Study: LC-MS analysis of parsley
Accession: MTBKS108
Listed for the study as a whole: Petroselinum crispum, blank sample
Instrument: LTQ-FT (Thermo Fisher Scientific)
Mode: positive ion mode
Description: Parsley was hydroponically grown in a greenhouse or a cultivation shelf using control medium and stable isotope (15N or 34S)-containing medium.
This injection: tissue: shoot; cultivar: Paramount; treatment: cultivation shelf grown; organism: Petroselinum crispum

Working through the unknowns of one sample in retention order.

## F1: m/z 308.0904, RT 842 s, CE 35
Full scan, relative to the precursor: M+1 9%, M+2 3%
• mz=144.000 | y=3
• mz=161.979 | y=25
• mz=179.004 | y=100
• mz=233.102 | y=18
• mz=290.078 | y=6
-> Ranked ion formulas (unconfirmed): C10H18N3O6S+, score 0.53. Top candidate: [M+H]+ of C10H17N3O6S. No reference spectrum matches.

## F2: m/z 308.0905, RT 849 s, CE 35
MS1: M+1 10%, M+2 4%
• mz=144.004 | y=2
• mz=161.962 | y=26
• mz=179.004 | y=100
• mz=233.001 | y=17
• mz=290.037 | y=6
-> Ranked ion formulas (unconfirmed): C10H18N3O6S+, score 0.32. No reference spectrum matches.

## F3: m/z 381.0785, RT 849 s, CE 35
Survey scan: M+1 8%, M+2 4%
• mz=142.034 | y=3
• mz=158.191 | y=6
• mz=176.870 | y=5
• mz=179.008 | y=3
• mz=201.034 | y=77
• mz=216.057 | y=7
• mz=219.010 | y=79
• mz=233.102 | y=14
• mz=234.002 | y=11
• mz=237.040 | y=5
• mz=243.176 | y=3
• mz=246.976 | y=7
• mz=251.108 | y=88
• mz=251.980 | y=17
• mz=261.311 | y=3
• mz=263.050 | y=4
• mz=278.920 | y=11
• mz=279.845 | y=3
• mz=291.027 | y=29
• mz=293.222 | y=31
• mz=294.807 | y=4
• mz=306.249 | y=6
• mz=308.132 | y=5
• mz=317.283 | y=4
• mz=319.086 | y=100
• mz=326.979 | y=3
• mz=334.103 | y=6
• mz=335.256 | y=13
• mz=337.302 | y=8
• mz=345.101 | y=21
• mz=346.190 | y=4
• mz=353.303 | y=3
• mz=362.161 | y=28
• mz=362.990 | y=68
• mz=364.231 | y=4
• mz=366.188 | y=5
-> Mass differences fit HCl to 345.101. No formula scored well. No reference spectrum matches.

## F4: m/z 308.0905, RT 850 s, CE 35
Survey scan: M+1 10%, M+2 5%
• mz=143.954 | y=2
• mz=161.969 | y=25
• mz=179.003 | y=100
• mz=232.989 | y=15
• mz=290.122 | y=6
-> Ranked ion formulas (unconfirmed): C10H18N3O6S+, score 0.13. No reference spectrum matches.

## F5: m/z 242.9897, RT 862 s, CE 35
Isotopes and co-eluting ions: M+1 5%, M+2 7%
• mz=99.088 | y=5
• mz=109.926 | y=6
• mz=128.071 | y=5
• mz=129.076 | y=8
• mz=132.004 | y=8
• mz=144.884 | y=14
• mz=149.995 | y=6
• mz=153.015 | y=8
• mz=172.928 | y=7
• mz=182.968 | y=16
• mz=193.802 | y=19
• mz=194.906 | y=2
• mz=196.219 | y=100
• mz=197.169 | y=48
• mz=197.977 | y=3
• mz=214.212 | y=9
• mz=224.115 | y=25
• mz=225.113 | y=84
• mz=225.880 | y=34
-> Mass differences fit C2H4O2 to 182.968. No formula scored well. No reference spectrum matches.

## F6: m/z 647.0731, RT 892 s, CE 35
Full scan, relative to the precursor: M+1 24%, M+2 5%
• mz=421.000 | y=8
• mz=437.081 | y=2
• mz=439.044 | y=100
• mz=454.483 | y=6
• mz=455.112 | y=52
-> Ranked ion formulas (unconfirmed): C16H29N2O21P2+, score 0.09. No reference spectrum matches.

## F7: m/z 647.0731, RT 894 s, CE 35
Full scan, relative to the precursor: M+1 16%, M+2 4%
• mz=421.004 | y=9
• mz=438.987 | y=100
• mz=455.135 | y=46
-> Ranked ion formulas (unconfirmed): C16H29N2O21P2+, score 0.49. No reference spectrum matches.

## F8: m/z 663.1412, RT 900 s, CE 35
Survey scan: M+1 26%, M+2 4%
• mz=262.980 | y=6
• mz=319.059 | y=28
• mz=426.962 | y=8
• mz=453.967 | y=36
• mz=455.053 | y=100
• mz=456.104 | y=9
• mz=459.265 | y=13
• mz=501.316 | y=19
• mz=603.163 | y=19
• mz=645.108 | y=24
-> Ranked ion formulas (unconfirmed): C23H33N2NaO17P+, score 0.15. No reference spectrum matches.

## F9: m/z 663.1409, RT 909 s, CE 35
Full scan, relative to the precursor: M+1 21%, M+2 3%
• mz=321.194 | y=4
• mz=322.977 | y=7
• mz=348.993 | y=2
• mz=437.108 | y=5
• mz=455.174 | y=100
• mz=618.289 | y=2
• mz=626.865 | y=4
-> Ranked ion formulas (unconfirmed): C18H37N2O20P2+, score 0.21. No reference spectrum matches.

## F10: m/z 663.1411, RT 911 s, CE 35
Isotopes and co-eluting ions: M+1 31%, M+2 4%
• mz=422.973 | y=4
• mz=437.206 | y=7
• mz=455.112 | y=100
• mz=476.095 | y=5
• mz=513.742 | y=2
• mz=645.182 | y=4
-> Ranked ion formulas (unconfirmed): C23H33N2NaO17P+, score 0.08. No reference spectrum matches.

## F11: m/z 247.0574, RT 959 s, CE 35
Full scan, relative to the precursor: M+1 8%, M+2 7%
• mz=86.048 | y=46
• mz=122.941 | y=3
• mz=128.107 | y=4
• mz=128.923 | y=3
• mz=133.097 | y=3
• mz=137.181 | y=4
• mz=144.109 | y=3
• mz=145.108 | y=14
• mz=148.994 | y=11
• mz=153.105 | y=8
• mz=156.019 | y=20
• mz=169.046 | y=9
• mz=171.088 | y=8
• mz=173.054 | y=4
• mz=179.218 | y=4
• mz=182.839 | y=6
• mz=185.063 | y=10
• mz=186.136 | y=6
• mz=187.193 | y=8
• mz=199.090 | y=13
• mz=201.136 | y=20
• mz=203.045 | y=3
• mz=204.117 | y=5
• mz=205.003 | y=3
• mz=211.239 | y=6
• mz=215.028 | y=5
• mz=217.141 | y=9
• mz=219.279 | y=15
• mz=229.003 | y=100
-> No formula scored well. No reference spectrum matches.

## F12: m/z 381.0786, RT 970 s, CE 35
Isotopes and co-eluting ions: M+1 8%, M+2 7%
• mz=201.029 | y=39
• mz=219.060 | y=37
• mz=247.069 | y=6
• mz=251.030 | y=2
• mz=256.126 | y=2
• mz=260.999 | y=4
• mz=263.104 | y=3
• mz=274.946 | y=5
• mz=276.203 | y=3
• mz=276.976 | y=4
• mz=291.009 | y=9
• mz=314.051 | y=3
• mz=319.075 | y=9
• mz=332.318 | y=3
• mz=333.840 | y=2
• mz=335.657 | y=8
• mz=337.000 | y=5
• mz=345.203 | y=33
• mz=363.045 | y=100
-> Ranked ion formulas (unconfirmed): C12H17N2O12+, score 0.08. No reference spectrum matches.

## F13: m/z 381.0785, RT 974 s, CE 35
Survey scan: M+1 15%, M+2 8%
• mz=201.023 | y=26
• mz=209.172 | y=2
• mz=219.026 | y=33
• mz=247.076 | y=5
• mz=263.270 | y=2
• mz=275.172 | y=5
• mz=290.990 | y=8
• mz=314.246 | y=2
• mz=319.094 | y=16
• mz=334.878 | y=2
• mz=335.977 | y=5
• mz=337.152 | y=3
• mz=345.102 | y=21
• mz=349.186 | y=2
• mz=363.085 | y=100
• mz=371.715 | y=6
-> Mass differences fit HCl to 345.102, C6H10O5 to 219.026. No formula scored well. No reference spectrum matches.

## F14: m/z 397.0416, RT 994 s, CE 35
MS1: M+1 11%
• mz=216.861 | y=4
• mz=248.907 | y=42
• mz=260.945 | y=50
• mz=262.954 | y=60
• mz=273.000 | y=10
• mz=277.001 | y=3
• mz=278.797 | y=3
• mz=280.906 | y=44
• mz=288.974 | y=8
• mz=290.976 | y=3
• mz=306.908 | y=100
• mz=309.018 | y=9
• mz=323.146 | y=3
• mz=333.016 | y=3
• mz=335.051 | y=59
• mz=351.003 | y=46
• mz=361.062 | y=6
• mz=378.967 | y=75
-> Reads as inorganic or metal-containing ion.

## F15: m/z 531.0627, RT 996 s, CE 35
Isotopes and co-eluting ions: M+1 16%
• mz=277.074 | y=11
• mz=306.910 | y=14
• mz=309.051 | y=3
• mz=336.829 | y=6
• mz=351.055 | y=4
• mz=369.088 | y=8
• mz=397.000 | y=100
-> No formula scored well. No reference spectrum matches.

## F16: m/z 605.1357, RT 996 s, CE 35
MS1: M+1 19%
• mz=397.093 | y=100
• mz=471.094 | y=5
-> Ranked ion formulas (unconfirmed): C16H35N2O18P2+, score 0.11. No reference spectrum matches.
